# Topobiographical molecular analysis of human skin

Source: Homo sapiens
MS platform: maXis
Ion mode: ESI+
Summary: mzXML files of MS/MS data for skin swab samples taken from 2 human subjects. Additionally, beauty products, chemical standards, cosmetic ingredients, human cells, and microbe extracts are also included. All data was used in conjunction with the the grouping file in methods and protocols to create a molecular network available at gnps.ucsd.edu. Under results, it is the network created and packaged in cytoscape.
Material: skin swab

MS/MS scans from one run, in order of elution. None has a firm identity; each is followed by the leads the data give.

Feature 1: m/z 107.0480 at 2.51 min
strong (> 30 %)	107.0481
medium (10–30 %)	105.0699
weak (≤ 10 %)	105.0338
The ion is C7H7O+. May be an in-source fragment.

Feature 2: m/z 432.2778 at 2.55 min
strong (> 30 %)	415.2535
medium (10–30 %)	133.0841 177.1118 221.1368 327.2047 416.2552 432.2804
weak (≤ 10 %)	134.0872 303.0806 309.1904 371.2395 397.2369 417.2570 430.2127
[M+NH4]+ of C18H38O10, probably Nonaethylene glycol, OCCOCCOCCOCCOCCOCCOCCOCCOCCO. Likely class: Organooxygen compounds. A better scan would help confirm this.
Chance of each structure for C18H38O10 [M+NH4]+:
  0.77 Nonaethylene glycol, OCCOCCOCCOCCOCCOCCOCCOCCOCCO
  0.23 something else
Assigned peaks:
  432.2804 precursor
  415.2535 C18H39O10+ (NH3 lost)
  397.2369 C18H37O9+ (H2O + NH3 lost)
  221.1368 C10H21O5+
  177.1118 C8H17O4+
  133.0841 C6H13O3+

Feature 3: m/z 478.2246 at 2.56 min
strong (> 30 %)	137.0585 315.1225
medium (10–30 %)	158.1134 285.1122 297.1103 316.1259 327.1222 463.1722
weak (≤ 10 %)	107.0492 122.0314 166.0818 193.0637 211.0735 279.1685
Likely CC(CCc1ccc(O)cc1)OC1OC(COC2OCC(O)(CO)C2O)C(O)C(O)C1O or a close isomer (C21H32O11, [M+NH4]+). Likely class: Fatty Acyls. A better scan would help confirm this.
Chance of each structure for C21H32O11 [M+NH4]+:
  0.44 CC(CCc1ccc(O)cc1)OC1OC(COC2OCC(O)(CO)C2O)C(O)C(O)C1O
  0.03 CC(CCc1ccc(O)cc1)OC1OC(COC2OC(CO)C(O)C2O)C(O)C(O)C1O
  0.03 CC(CCc1ccc(O)cc1)OC1OC(COC2OCC(O)C(O)C2O)C(O)C(O)C1O
  0.50 something else
Assigned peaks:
  315.1225 C18H19O5+ (C3H17NO6 lost)
  211.0735 C14H11O2+
  193.0637 C14H9O+
  137.0585 C8H9O2+
  107.0492 C7H7O+

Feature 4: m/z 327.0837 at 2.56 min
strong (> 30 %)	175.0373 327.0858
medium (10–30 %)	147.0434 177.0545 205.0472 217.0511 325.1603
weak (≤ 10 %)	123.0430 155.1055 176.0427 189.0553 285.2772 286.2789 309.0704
Ion formula probably C18H15O6+. A better scan would help confirm this.
Assigned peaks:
  327.0858 precursor
  309.0704 C18H13O5+ (H2O lost)
  205.0472 C11H9O4+ (C7H6O2 lost)
  189.0553 C11H9O3+ (C7H6O3 lost)
  177.0545 C10H9O3+ (C8H6O3 lost)
  175.0373 C10H7O3+ (C8H8O3 lost)
  147.0434 C9H7O2+ (C9H8O4 lost)
  123.0430 C7H7O2+

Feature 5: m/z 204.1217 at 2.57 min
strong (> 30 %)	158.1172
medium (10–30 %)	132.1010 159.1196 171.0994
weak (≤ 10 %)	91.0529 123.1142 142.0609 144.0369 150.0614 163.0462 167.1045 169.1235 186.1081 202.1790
Ion formula probably C9H18NO4+. Likely class: Carboxylic acids and derivatives.
Assigned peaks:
  158.1172 C8H16NO2+ (CH2O2 lost)
  132.1010 C6H14NO2+ (C3H4O2 lost)
  91.0529 C7H7+ (C2H11NO4 lost)

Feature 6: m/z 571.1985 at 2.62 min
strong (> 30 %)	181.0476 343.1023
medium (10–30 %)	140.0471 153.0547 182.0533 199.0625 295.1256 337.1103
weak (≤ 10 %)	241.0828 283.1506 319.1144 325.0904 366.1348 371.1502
C26H35O14+; most likely C26H34O14 as [M+H]+. No structure assigned. A better scan would help confirm this.
Assigned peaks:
  343.1023 C15H19O9+
  337.1103 C13H21O10+
  325.0904 C15H17O8+
  319.1144 C17H19O6+
  283.1506 C15H23O5+
  241.0828 C15H13O3+
  181.0476 C9H9O4+
  153.0547 C8H9O3+

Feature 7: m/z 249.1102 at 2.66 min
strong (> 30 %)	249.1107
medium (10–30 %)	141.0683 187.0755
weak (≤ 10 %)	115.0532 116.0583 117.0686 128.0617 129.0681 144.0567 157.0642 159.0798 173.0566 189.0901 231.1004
Ion formula probably C14H17O4+. A better scan would help confirm this.
Chance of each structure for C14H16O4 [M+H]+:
  0.07 9alpha-Hydroxyfraxinellone, CC1=C2C(=O)OC(c3ccoc3)C2(C)CCC1O
  0.04 CC1=C2C(=O)OC(c3ccoc3)C2(C)C(O)CC1
  0.89 something else
Assigned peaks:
  249.1107 precursor
  231.1004 C14H15O3+ (H2O lost)
  189.0901 C12H13O2+ (C2H4O2 lost)
  187.0755 C12H11O2+ (C2H6O2 lost)
  159.0798 C11H11O+ (C3H6O3 lost)
  157.0642 C11H9O+ (C3H8O3 lost)
  141.0683 C11H9+ (C3H8O4 lost)
  129.0681 C10H9+ (C4H8O4 lost)
  117.0686 C9H9+ (C5H8O4 lost)
  115.0532 C9H7+ (C5H10O4 lost)

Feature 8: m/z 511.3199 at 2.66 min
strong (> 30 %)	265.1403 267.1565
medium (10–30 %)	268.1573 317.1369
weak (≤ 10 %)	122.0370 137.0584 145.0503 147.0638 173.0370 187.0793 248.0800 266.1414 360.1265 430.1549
Ion formula probably C26H48NaO8+. Another ion of the same compound would help confirm this.
Assigned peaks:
  147.0638 C6H11O4+
  145.0503 C6H9O4+

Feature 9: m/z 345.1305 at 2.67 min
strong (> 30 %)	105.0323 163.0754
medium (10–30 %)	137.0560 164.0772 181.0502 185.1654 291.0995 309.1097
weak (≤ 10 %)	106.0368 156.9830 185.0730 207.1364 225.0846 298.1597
Ion formula probably C19H21O6+. A better scan would help confirm this.
Assigned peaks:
  309.1097 C19H17O4+ (2 H2O lost)
  291.0995 C19H15O3+ (3 H2O lost)
  181.0502 C9H9O4+ (C10H12O2 lost)
  163.0754 C10H11O2+ (C9H10O4 lost)
  105.0323 C7H5O+

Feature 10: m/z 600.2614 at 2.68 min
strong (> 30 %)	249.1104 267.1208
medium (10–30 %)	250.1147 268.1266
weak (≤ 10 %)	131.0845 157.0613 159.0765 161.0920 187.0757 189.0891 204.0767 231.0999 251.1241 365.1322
[M+NH4]+ of C28H38O13; a weak lead is Lyoniresinol 9'-glucoside, COc1cc(C2c3c(cc(OC)c(O)c3OC)CC(CO)C2COC2OC(CO)C(O)C(O)C2O)cc(OC)c1O or something close to it. Likely class: Lignan glycosides.
Chance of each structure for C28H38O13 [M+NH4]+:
  0.55 Lyoniresinol 9'-glucoside, COc1cc(C2c3c(cc(OC)c(O)c3OC)CC(CO)C2COC2OC(CO)C(O)C(O)C2O)cc(OC)c1O
  0.17 Lyoniresinol 9-glucoside, COc1cc(C2c3c(cc(OC)c(O)c3OC)CC(COC3OC(CO)C(O)C(O)C3O)C2CO)cc(OC)c1O
  0.28 something else
Assigned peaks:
  267.1208 C14H19O5+
  251.1241 C14H19O4+
  249.1104 C14H17O4+
  189.0891 C12H13O2+
  187.0757 C12H11O2+
  131.0845 C10H11+

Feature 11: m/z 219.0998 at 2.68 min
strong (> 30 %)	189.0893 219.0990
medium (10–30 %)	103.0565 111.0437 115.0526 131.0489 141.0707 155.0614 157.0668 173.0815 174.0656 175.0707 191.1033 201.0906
Ion formula probably C13H15O3+.
Assigned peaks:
  219.0990 precursor
  201.0906 C13H13O2+ (H2O lost)
  191.1033 C12H15O2+ (CO lost)
  189.0893 C12H13O2+ (CH2O lost)
  141.0707 C11H9+ (C2H6O3 lost)
  131.0489 C9H7O+ (C4H8O2 lost)
  115.0526 C9H7+ (C4H8O3 lost)
  111.0437 C6H7O2+ (C7H8O lost)

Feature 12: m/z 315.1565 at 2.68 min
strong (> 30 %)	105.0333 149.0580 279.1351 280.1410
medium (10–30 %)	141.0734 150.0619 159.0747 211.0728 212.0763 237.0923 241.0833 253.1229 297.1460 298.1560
Probably not a sample metabolite as such: calcium adduct ion, CaC13H27N2O4+.

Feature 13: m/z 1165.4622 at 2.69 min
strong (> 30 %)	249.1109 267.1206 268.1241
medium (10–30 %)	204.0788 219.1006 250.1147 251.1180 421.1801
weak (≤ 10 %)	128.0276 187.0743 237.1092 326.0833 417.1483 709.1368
[2M+H]+ of C28H38O13; a weak lead is Lyoniresinol 9'-glucoside, COc1cc(C2c3c(cc(OC)c(O)c3OC)CC(CO)C2COC2OC(CO)C(O)C(O)C2O)cc(OC)c1O or something close to it. Likely class: Lignan glycosides. Another ion of the same compound would help confirm this.
Assigned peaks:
  709.1368 C27H33O22+
  267.1206 C14H19O5+
  249.1109 C14H17O4+
  237.1092 C13H17O4+
  219.1006 C13H15O3+
  187.0743 C12H11O2+

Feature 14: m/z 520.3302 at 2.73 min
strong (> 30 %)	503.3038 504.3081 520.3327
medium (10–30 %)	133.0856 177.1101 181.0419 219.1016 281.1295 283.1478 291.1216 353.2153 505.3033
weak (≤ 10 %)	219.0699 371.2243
[M+NH4]+ of C22H46O12; a weak lead is undecaethylene glycol, OCCOCCOCCOCCOCCOCCOCCOCCOCCOCCOCCO or something close to it. A better scan would help confirm this.
Chance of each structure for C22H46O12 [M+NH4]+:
  0.27 undecaethylene glycol, OCCOCCOCCOCCOCCOCCOCCOCCOCCOCCOCCO
  0.73 something else
Assigned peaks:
  520.3327 precursor
  503.3038 C22H47O12+ (NH3 lost)
  371.2243 C16H35O9+ (C6H15NO3 lost)
  219.1016 C13H15O3+
  177.1101 C8H17O4+
  133.0856 C6H13O3+

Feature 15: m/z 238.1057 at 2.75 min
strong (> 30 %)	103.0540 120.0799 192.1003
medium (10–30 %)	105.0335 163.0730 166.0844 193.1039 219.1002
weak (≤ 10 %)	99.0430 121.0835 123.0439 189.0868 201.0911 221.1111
C12H16NO4+; most likely C12H15NO4 as [M+H]+. No structure assigned. Likely class: Carboxylic acids and derivatives.
Chance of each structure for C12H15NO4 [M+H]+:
  0.22 N-lactoyl-phenylalanine, CC(O)C(=O)NC(Cc1ccccc1)C(=O)O
  0.06 2-[(2-methoxyacetyl)amino]-3-phenylpropanoic acid, COCC(=O)NC(Cc1ccccc1)C(=O)O
  0.04 2-(ethoxycarbonylamino)-3-phenylpropanoic acid, CCOC(=O)NC(Cc1ccccc1)C(=O)O
  0.68 something else
Assigned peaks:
  192.1003 C11H14NO2+ (CH2O2 lost)
  166.0844 C9H12NO2+ (C3H4O2 lost)
  163.0730 C10H11O2+ (C2H5NO2 lost)
  123.0439 C7H7O2+ (C5H9NO2 lost)
  120.0799 C8H10N+ (C4H6O4 lost)
  105.0335 C7H5O+ (C5H11NO3 lost)
  103.0540 C8H7+ (C4H9NO4 lost)
  99.0430 C5H7O2+ (C7H9NO2 lost)

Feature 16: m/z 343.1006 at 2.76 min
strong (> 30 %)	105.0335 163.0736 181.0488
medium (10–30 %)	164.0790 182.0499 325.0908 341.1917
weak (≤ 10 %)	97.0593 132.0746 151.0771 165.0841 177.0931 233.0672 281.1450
C15H19O9+; most likely C15H20O10 as [M+H-H2O]+. No structure assigned. A better scan would help confirm this.
Chance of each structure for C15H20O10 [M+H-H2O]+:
  0.24 COc1cc(C(=O)OCC2OC(O)C(O)C(O)C2O)cc(OC)c1O
  0.07 Benzoic acid + 1O, 2MeO, O-Hex, COc1cc(C(=O)OC2OC(CO)C(O)C(O)C2O)cc(OC)c1O
  0.04 COc1cc(C(=O)OC2C(O)OC(CO)C(O)C2O)cc(OC)c1O
  0.03 COc1cc(C(=O)OC2C(O)C(O)OC(CO)C2O)cc(OC)c1O (in silico)
  0.62 something else
Assigned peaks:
  325.0908 C15H17O8+ (H2O lost)
  181.0488 C9H9O4+ (C6H10O5 lost)
  163.0736 C10H11O2+ (C5H8O7 lost)
  105.0335 C7H5O+

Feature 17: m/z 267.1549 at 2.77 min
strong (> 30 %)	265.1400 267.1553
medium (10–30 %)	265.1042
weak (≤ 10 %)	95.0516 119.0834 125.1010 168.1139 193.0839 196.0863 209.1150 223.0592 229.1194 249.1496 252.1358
Ion formula probably C13H24NaO4+. A better scan would help confirm this.

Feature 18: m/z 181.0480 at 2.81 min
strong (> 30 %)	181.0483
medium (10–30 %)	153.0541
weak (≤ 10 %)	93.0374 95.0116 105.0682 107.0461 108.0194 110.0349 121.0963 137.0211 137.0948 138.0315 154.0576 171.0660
Ion formula probably C9H9O4+.
Assigned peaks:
  181.0483 precursor
  153.0541 C8H9O3+ (CO lost)
  137.0211 C7H5O3+ (C2H4O lost)
  95.0116 C5H3O2+ (C4H6O2 lost)

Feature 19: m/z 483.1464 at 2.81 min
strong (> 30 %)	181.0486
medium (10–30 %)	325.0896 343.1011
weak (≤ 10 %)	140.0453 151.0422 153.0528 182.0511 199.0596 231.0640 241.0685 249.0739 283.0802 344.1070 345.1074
[M+H]+ of C22H26O12; a weak lead is 4-Hydroxy-2-methoxyphenol 1-O-(6-O-syringoyl)glucoside, COc1cc(O)ccc1OC1OC(COC(=O)c2cc(OC)c(O)c(OC)c2)C(O)C(O)C1O or something close to it. Likely class: Tannins.
Chance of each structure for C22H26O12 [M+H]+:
  0.21 4-Hydroxy-2-methoxyphenol 1-O-(6-O-syringoyl)glucoside, COc1cc(O)ccc1OC1OC(COC(=O)c2cc(OC)c(O)c(OC)c2)C(O)C(O)C1O
  0.18 COc1cc(OC2OC(COC(=O)c3cc(OC)c(O)c(OC)c3)C(O)C(O)C2O)ccc1O
  0.61 something else
Assigned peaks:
  343.1011 C15H19O9+ (C7H8O3 lost)
  325.0896 C15H17O8+ (C7H10O4 lost)
  283.0802 C13H15O7+
  231.0640 C13H11O4+
  199.0596 C9H11O5+
  181.0486 C9H9O4+
  153.0528 C8H9O3+

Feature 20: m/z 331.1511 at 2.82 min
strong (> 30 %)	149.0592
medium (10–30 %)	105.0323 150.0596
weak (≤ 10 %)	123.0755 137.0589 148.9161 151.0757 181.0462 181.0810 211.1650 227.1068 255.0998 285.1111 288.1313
Ion formula probably C19H23O5+. A better scan would help confirm this.
Assigned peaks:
  285.1111 C17H17O4+ (C2H6O lost)
  255.0998 C16H15O3+ (C3H8O2 lost)
  227.1068 C15H15O2+ (C4H8O3 lost)
  151.0757 C9H11O2+ (C10H12O3 lost)
  149.0592 C9H9O2+ (C10H14O3 lost)
  137.0589 C8H9O2+ (C11H14O3 lost)
  105.0323 C7H5O+

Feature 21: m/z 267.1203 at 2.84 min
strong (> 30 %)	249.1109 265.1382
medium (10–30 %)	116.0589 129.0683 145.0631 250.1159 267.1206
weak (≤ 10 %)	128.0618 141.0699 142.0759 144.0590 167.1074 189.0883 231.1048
Ion formula probably C14H19O5+. A better scan would help confirm this.
Assigned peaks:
  267.1206 precursor
  249.1109 C14H17O4+ (H2O lost)
  189.0883 C12H13O2+ (C2H6O3 lost)
  167.1074 C10H15O2+ (C4H4O3 lost)
  145.0631 C10H9O+ (C4H10O4 lost)
  141.0699 C11H9+ (C3H10O5 lost)
  129.0683 C10H9+ (C4H10O5 lost)

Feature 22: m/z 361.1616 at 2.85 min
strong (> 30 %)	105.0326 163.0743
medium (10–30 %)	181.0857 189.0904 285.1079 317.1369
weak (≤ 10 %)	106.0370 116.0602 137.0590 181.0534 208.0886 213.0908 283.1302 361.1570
Ion formula probably C20H25O6+.
Assigned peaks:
  317.1369 C18H21O5+ (C2H4O lost)
  285.1079 C17H17O4+ (C3H8O2 lost)
  283.1302 C18H19O3+ (C2H6O3 lost)
  213.0908 C14H13O2+ (C6H12O4 lost)
  189.0904 C12H13O2+ (C8H12O4 lost)
  181.0857 C10H13O3+ (C10H12O3 lost)
  163.0743 C10H11O2+ (C10H14O4 lost)
  137.0590 C8H9O2+
  105.0326 C7H5O+

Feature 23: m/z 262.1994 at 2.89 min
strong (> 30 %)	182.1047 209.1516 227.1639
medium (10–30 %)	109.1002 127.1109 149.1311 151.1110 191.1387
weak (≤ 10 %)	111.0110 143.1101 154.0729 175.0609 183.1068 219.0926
C13H28NO4+; most likely C13H24O4 as [M+NH4]+. No structure assigned. A better scan would help confirm this.
Assigned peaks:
  227.1639 C13H23O3+ (H2O + NH3 lost)
  209.1516 C13H21O2+ (2 H2O + NH3 lost)
  151.1110 C10H15O+ (C3H13NO3 lost)
  149.1311 C11H17+ (C2H11NO4 lost)
  127.1109 C8H15O+ (C5H13NO3 lost)
  109.1002 C8H13+ (C5H15NO4 lost)

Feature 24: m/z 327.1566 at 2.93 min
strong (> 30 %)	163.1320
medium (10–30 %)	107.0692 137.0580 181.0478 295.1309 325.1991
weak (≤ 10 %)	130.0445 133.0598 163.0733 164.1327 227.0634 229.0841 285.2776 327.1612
Ion formula probably C20H23O4+. A better scan would help confirm this.

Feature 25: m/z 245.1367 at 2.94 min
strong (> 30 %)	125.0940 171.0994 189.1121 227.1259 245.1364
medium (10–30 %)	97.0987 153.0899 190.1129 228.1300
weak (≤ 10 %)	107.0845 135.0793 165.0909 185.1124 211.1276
The ion is C12H21O5+.
Assigned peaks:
  245.1364 precursor
  227.1259 C12H19O4+ (H2O lost)
  189.1121 C9H17O4+ (C3H4O lost)
  171.0994 C9H15O3+ (C3H6O2 lost)
  165.0909 C10H13O2+ (C2H8O3 lost)
  153.0899 C9H13O2+ (C3H8O3 lost)
  135.0793 C9H11O+ (C3H10O4 lost)
  125.0940 C8H13O+ (C4H8O4 lost)
  107.0845 C8H11+ (C4H10O5 lost)

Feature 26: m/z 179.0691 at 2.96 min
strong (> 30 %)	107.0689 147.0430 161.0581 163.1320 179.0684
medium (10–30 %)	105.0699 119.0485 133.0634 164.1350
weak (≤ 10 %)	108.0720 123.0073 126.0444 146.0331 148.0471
C10H11O3+; most likely C10H10O3 as [M+H]+. No structure assigned.

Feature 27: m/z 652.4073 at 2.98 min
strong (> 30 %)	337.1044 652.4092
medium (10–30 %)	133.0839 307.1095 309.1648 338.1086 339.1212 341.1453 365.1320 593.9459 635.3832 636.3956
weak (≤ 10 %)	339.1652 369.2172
Ion formula probably C28H62NO15+. A better scan would help confirm this.

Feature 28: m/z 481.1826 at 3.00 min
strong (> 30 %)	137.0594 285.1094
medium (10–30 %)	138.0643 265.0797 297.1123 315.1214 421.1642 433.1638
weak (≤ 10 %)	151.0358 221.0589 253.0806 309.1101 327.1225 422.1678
Ion formula probably C27H29O8+. A better scan would help confirm this.
Assigned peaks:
  433.1638 C26H25O6+ (CH4O2 lost)
  421.1642 C25H25O6+ (C2H4O2 lost)
  327.1225 C19H19O5+ (C8H10O3 lost)
  315.1214 C18H19O5+ (C9H10O3 lost)
  309.1101 C19H17O4+ (C8H12O4 lost)
  297.1123 C18H17O4+ (C9H12O4 lost)
  285.1094 C17H17O4+ (C10H12O4 lost)
  221.0589 C15H9O2+
  137.0594 C8H9O2+

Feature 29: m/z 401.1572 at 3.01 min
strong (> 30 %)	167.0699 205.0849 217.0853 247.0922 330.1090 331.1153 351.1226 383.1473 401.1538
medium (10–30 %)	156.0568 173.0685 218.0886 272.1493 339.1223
Ion formula probably C22H25O7+.
Chance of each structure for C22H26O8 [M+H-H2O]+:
  0.30 syringaresinol, COc1cc(C2OCC3C(c4cc(OC)c(O)c(OC)c4)OCC23)cc(OC)c1O
  0.70 something else
Assigned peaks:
  401.1538 precursor
  383.1473 C22H23O6+ (H2O lost)
  351.1226 C21H19O5+ (CH6O2 lost)
  339.1223 C20H19O5+ (C2H6O2 lost)
  331.1153 C18H19O6+ (C4H6O lost)
  247.0922 C14H15O4+ (C8H10O3 lost)
  217.0853 C13H13O3+ (C9H12O4 lost)
  205.0849 C12H13O3+ (C10H12O4 lost)
  167.0699 C9H11O3+
